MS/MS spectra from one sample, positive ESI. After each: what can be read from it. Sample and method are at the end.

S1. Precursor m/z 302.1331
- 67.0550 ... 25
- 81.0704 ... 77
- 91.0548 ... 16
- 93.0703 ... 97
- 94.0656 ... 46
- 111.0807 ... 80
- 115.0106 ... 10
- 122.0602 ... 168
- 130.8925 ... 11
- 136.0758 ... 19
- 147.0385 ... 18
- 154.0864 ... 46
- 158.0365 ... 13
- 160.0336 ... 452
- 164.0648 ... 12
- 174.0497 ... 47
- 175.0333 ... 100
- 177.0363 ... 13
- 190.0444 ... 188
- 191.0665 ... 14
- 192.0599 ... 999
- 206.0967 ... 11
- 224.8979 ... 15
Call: By mass alone: 122.0602 C7H8NO+, 111.0807 C7H11O+, 93.0703 C7H9+, 81.0704 C6H9+. tR 417 s.

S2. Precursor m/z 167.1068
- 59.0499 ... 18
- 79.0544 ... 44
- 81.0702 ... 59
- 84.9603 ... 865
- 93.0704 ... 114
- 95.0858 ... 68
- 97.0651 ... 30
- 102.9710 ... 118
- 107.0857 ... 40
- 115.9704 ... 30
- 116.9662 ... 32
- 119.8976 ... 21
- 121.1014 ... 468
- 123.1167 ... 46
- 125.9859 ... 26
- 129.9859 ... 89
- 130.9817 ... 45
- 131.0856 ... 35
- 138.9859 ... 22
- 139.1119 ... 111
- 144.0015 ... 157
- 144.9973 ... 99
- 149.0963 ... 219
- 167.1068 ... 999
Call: Composition C10H15O2+; not identified further. tR 417 s.

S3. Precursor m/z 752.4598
- 70.0657 ... 11
- 86.0970 ... 100 [C5H12N+]
- 89.0602 ... 18
- 100.0761 ... 999 [C5H10NO+]
- 116.1073 ... 151 [C6H14NO+]
- 120.0810 ... 69 [C8H10N+]
- 154.1228 ... 22
- 204.1595 ... 143 [C10H22NO3+]
- 233.1650 ... 22
- 261.1597 ... 511 [C15H21N2O2+]
- 289.1545 ... 399 [C16H21N2O3+]
- 333.2183 ... 10
- 351.2275 ... 43 [C19H31N2O4+]
- 402.2387 ... 274 [C22H32N3O4+]
- 521.3124 ... 25
- 549.3083 ... 14
Call: [M+H]+ of C41H61N5O8; a weak lead is CC(C)CC(NC(=O)C(Cc1ccccc1)NC(=O)C(CC(C)(C)C)NC(=O)C(CCc1ccccc1)NC(=O)CN1CCOCC1)C(=O)C(C)(O)CO or something close to it. Class: Carboxylic acids and derivatives. tR 419 s.

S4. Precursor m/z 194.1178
- 58.0659 ... 286 [C3H8N+]
- 96.0808 ... 40 [C6H10N+ loss of C5H6O2]
- 107.0497 ... 52 [C7H7O+ loss of C4H9NO]
- 110.0511 ... 34
- 114.9714 ... 45
- 135.0442 ... 926 [C8H7O2+ loss of C3H9N]
- 138.1000 ... 39
- 141.9704 ... 135
- 142.9785 ... 40
- 170.9733 ... 118
- 170.9973 ... 65
- 171.0139 ... 47
- 194.1176 ... 999 [C11H16NO2+ precursor]
Call: C11H16NO2+; most likely C11H15NO2 as [M+H]+. No structure assigned. This scan alone may not settle the call. tR 419 s.
Structure candidates for C11H15NO2 [M+H]+, most likely first: 1,3-Benzodioxolylbutanamine, CCC(N)Cc1ccc2c(c1)OCO2 0.25; CNC(C)Cc1cccc(C(=O)O)c1 (in silico) 0.03; 3-[[ethyl(methyl)amino]methyl]benzoic acid, CCN(C)Cc1cccc(C(=O)O)c1 0.03; other 0.69

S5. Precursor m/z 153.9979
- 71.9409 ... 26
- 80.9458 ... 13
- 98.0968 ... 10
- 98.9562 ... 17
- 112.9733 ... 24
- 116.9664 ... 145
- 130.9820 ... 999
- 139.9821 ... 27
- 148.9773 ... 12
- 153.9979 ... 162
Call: Reads as inorganic or metal-containing ion. tR 423 s.

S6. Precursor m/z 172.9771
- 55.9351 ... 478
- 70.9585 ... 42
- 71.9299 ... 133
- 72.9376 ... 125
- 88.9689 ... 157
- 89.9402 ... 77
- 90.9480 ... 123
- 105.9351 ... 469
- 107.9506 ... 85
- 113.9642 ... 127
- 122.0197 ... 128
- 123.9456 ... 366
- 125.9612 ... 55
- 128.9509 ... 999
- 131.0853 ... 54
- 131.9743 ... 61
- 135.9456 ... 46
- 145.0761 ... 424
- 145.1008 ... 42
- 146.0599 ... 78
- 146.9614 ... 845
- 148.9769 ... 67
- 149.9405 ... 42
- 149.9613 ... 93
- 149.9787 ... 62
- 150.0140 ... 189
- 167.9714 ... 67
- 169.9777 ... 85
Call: Reads as inorganic or metal-containing ion. tR 425 s.

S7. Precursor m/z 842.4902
- 71.0862 ... 60 [C5H11+]
- 79.0549 ... 29
- 81.0704 ... 52 [C6H9+]
- 83.0497 ... 261 [C5H7O+]
- 84.0814 ... 16
- 87.0446 ... 21
- 88.0762 ... 88 [C4H10NO+]
- 98.0970 ... 39
- 99.0808 ... 95 [C6H11O+]
- 100.0762 ... 21
- 101.0838 ... 15
- 109.0651 ... 999 [C7H9O+]
- 114.0916 ... 23
- 115.0992 ... 15
- 116.0708 ... 50 [C5H10NO2+]
- 127.0758 ... 15
- 132.1020 ... 20
- 156.1017 ... 50 [C8H14NO2+]
- 174.1126 ... 427 [C8H16NO3+]
- 199.1333 ... 16
- 243.1590 ... 61 [C13H23O4+]
Call: [M+H]+ of C43H71NO15; a weak lead is CCCCCC(=O)OC1C(C)OC(OC2C(C)OC(OC3C(CC=O)CC(C)C(O)C=CC=CCC(C)OC(=O)CC(OC(C)=O)C3OC)C(O)C2N(C)C)CC1(C)O or something close to it. Class: Carboxylic acids and derivatives. tR 428 s.
Structure candidates for C43H71NO15 [M+H]+, most likely first: CCCCCC(=O)OC1C(C)OC(OC2C(C)OC(OC3C(CC=O)CC(C)C(O)C=CC=CCC(C)OC(=O)CC(OC(C)=O)C3OC)C(O)C2N(C)C)CC1(C)O 0.16; COC1C(OC(C)=O)CC(=O)OC(C)CC=CC=CC(O)C(C)CC(CC=O)C1OC1OC(C)C(OC2CC(C)(O)C(OC(=O)CCC(C)C)C(C)O2)C(N(C)C)C1O 0.10; CCC(=O)OC1CC(=O)OC(C)CC=CC=CC(O)C(C)CC(CC=O)C(OC2OC(C)C(OC3CC(C)(O)C(OC(=O)CC(C)C)C(C)O3)C(N(C)C)C2O)C1OC 0.03; other 0.71

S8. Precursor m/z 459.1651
- 151.0755 ... 64 [C9H11O2+]
- 155.0697 ... 73 [C8H11O3+]
- 161.0229 ... 77 [C9H5O3+]
- 179.0698 ... 142 [C10H11O3+]
- 181.0496 ... 999 [C9H9O4+]
- 203.0702 ... 758 [C12H11O3+]
- 207.0657 ... 93 [C11H11O4+]
- 217.1536 ... 257
- 245.0815 ... 275 [C14H13O4+]
- 303.3358 ... 85
- 365.1369 ... 150
Call: Best ion formula, uncertain: C24H27O9+. tR 428 s.

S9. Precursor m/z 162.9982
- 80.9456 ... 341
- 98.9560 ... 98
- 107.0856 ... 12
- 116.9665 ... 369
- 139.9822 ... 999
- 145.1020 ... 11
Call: Reads as inorganic or metal-containing ion. tR 428 s.

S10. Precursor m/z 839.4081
- 69.0341 ... 94 [C4H5O+]
- 81.0705 ... 107 [C6H9+]
- 93.0703 ... 81 [C7H9+]
- 95.0496 ... 163 [C6H7O+]
- 95.0860 ... 111 [C7H11+]
- 97.0654 ... 91 [C6H9O+]
- 97.0764 ... 131 [C5H9N2+]
- 99.0445 ... 94 [C5H7O2+]
- 99.0920 ... 314 [C5H11N2+]
- 100.0999 ... 87
- 101.1077 ... 999 [C5H13N2+]
- 107.0859 ... 275 [C8H11+]
- 109.0651 ... 195 [C7H9O+]
- 111.0807 ... 97 [C7H11O+]
- 119.0859 ... 76 [C9H11+]
- 121.1013 ... 87 [C9H13+]
- 123.0806 ... 102 [C8H11O+]
- 133.1010 ... 96 [C10H13+]
- 135.0803 ... 74 [C9H11O+]
- 137.0598 ... 373 [C8H9O2+]
- 139.0753 ... 125 [C8H11O2+]
- 145.1010 ... 75 [C11H13+]
- 161.0963 ... 146 [C11H13O+]
- 167.0704 ... 92 [C9H11O3+]
- 179.1067 ... 98 [C11H15O2+]
- 195.1014 ... 85 [C11H15O3+]
- 299.0665 ... 195 [C15H11N2O5+]
- 399.1665 ... 215
Call: [M+H]+ of C43H58N4O13; a weak lead is COC1C=COC2(C)Oc3c(C)c(O)c4c(O)c(c(C=NN5CCN(C)CC5)c(O)c4c3C2=O)NC(=O)C(C)=CC2OC2C(C)C(O)C(C)C(O)C(C)C(OC(C)=O)C1C or something close to it. Class: Naphthofurans. tR 429 s.
Structure candidates for C43H58N4O13 [M+H]+, most likely first: COC1C=COC2(C)Oc3c(C)c(O)c4c(O)c(c(C=NN5CCN(C)CC5)c(O)c4c3C2=O)NC(=O)C(C)=CC=CC(C)(O)C(O)C(C)C(O)C(C)C(OC(C)=O)C1C 0.15; COC1C=COC2(C)Oc3c(C)c(O)c4c(O)c(c(C=NN5CCN(C)CC5)c(O)c4c3C2=O)NC(=O)C(C)=CC=CC(CO)C(O)C(C)C(O)C(C)C(OC(C)=O)C1C 0.08; COC1C=COC2(C)Oc3c(C)c(O)c4c(O)c(c(C=NN5CCN(C)CC5)c(O)c4c3C2=O)NC(=O)C(C)=CC2OC2C(C)C(O)C(C)C(O)C(C)C(OC(C)=O)C1C 0.05; other 0.72

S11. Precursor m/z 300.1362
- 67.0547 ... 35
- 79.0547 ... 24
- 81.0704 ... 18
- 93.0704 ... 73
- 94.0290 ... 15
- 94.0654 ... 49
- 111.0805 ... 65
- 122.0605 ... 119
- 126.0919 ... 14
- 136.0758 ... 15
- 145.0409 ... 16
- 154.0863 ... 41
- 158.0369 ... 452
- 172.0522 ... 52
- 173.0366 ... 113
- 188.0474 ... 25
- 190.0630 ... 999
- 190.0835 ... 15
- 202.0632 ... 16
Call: By mass alone: 122.0605 C7H8NO+, 111.0805 C7H11O+, 93.0704 C7H9+. Ranked ion formulas (unconfirmed): C14H23NO4P+ 0.33; C15H23ClNO3+ 0.12. tR 430 s.

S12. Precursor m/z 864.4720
- 71.0860 ... 18 [C5H11+]
- 72.0812 ... 22 [C4H10N+]
- 83.0497 ... 48 [C5H7O+]
- 96.0496 ... 51
- 96.0568 ... 28
- 97.0001 ... 16
- 98.0975 ... 19 [C6H12N+]
- 99.0809 ... 23 [C6H11O+]
- 109.0655 ... 81 [C7H9O+]
- 114.0917 ... 27 [C6H12NO+]
- 156.1017 ... 23 [C8H14NO2+]
- 220.2260 ... 55
- 356.3848 ... 17
- 371.1856 ... 23 [C22H27O5+]
- 389.1960 ... 46 [C22H29O6+]
- 431.2041 ... 110 [C22H32NaO7+]
- 449.2134 ... 152 [C34H27N+•]
- 517.2441 ... 31 [C28H37O9+]
- 544.2886 ... 19 [C28H43NNaO8+]
- 562.2991 ... 76 [C28H45NNaO9+]
- 577.2631 ... 29 [C28H42NaO11+]
- 604.3103 ... 134 [C30H47NNaO10+]
- 622.3204 ... 230 [C30H49NNaO11+]
- 759.3948 ... 29
- 768.4349 ... 21 [C43H62NO11+ loss of H9NaO4]
- 804.4538 ... 38
- 819.4126 ... 57 [C41H64NaO15+ loss of C2H7N]
- 864.4722 ... 999 [C43H71NNaO15+ precursor]
Call: [M+Na]+ of C43H71NO15; a weak lead is CCCCCC(=O)OC1C(C)OC(OC2C(C)OC(OC3C(CC=O)CC(C)C(O)C=CC=CCC(C)OC(=O)CC(OC(C)=O)C3OC)C(O)C2N(C)C)CC1(C)O or something close to it. Class: Carboxylic acids and derivatives. tR 431 s.
Structure candidates for C43H71NO15 [M+Na]+, most likely first: COC1C(OC(C)=O)CC(=O)OC(C)CC=CC=CC(O)C(C)CC(CC=O)C1OC1OC(C)C(OC2CC(C)(O)C(OC(=O)CCC(C)C)C(C)O2)C(N(C)C)C1O 0.14; CCCCCC(=O)OC1C(C)OC(OC2C(C)OC(OC3C(CC=O)CC(C)C(O)C=CC=CCC(C)OC(=O)CC(OC(C)=O)C3OC)C(O)C2N(C)C)CC1(C)O 0.13; COC1C(OC(C)=O)CC(=O)OC(C)CC=CC=CC(O)C(C)CC(CC=O)C1OC1OC(C)C(OC2CC(C)(OC)C(OC(=O)CC(C)C)C(C)O2)C(N(C)C)C1O 0.10; other 0.63

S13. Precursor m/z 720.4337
- 69.0343 ... 14
- 86.0969 ... 112 [C5H12N+]
- 100.0761 ... 999 [C5H10NO+]
- 115.8547 ... 14
- 120.0810 ... 92 [C8H10N+]
- 123.9385 ... 12
- 126.1280 ... 22
- 154.1224 ... 28
- 155.1076 ... 20
- 172.1337 ... 30
- 233.1643 ... 34
- 261.1598 ... 422 [C15H21N2O2+]
- 289.1547 ... 333 [C16H21N2O3+]
- 310.8483 ... 14
- 319.2016 ... 22
- 402.2391 ... 174 [C22H32N3O4+]
- 584.5403 ... 14
Call: Likely Carfilzomib, CC(C)CC(NC(=O)C(CCc1ccccc1)NC(=O)CN1CCOCC1)C(=O)NC(Cc1ccccc1)C(=O)NC(CC(C)C)C(=O)C1(C)CO1 or a close isomer (C40H57N5O7, [M+H]+). Class: Polypeptides. tR 432 s.
Structure candidates for C40H57N5O7 [M+H]+, most likely first: Carfilzomib, CC(C)CC(NC(=O)C(CCc1ccccc1)NC(=O)CN1CCOCC1)C(=O)NC(Cc1ccccc1)C(=O)NC(CC(C)C)C(=O)C1(C)CO1 0.80; other 0.20

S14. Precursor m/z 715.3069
- 65.9546 ... 42
- 66.9929 ... 52
- 294.1410 ... 91 [C9H20N5O6+]
- 303.3172 ... 55
- 391.1947 ... 181
- 460.2138 ... 74
- 462.1613 ... 136
- 529.2079 ... 97
- 572.2480 ... 195 [C29H35N5NaO6+]
- 590.2646 ... 56
- 618.2506 ... 188
- 653.9212 ... 47
- 656.7615 ... 50
- 715.3070 ... 999 [C35H44N6NaO9+ precursor]
Call: C35H44N6NaO9+; most likely C35H44N6O9 as [M+Na]+. No structure assigned. This scan alone may not settle the call. tR 435 s.

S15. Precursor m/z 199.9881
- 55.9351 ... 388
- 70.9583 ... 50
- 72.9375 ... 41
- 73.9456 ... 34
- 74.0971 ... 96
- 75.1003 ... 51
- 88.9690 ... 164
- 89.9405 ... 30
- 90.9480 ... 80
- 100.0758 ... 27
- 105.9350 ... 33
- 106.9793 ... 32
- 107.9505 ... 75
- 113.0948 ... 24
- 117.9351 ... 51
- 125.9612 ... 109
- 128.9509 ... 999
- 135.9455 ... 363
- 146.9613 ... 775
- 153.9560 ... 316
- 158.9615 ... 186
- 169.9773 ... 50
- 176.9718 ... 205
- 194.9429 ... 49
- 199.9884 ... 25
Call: Reads as inorganic or metal-containing ion. tR 436 s.

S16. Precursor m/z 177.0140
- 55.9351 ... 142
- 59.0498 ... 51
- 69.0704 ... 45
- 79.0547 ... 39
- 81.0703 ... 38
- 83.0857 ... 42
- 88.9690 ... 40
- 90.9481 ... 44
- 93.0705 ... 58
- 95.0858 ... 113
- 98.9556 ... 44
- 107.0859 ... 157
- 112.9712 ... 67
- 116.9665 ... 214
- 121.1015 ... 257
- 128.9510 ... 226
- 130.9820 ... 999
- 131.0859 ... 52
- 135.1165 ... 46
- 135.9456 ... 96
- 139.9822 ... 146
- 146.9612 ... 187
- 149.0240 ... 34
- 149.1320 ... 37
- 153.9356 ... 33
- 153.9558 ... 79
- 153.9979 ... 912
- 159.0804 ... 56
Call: Reads as inorganic or metal-containing ion. This scan alone may not settle the call. tR 437 s.

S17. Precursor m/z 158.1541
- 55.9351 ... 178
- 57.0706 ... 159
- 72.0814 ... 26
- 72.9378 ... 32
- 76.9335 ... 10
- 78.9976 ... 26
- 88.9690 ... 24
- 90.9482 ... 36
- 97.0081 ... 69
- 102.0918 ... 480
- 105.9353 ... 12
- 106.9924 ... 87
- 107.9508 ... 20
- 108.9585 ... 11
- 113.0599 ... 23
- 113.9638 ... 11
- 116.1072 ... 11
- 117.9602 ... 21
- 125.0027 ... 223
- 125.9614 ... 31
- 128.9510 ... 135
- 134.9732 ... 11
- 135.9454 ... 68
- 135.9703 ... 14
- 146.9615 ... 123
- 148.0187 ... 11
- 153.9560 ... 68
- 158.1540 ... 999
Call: C9H20NO+; most likely C9H19NO as [M+H]+. No structure assigned. tR 438 s.

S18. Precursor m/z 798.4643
- 71.0864 ... 55 [C5H11+]
- 83.0496 ... 180 [C5H7O+]
- 99.0809 ... 105 [C6H11O+]
- 109.0652 ... 999 [C7H9O+]
- 127.0754 ... 50 [C7H11O2+]
- 174.1130 ... 316 [C8H16NO3+]
Call: [M+H]+ of C41H67NO14; a weak lead is CCC(=O)OC1CC(=O)OC(C)CC=CC=CC(O)C(C)CC(CC=O)C(OC2OC(C)C(OC3CC(C)(O)C(OC(=O)CC)C(C)O3)C(N(C)C)C2O)C1C or something close to it. tR 439 s.

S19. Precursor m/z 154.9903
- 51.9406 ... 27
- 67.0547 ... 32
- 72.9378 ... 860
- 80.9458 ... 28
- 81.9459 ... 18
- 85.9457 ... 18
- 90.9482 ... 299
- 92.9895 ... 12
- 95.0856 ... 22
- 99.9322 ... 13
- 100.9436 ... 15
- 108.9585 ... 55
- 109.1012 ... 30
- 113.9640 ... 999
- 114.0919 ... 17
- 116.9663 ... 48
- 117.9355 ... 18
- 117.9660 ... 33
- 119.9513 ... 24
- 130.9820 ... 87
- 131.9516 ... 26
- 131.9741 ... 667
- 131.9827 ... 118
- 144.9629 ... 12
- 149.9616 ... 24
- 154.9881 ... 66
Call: Reads as inorganic or metal-containing ion. tR 440 s.

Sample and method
Acquired on: Q Exactive HF
Preparation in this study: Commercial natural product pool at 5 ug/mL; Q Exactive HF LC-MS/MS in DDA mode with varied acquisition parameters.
Method: DDA, Top 10
Material: commercial natural products pool
Dose: 5 ug/mL
Study: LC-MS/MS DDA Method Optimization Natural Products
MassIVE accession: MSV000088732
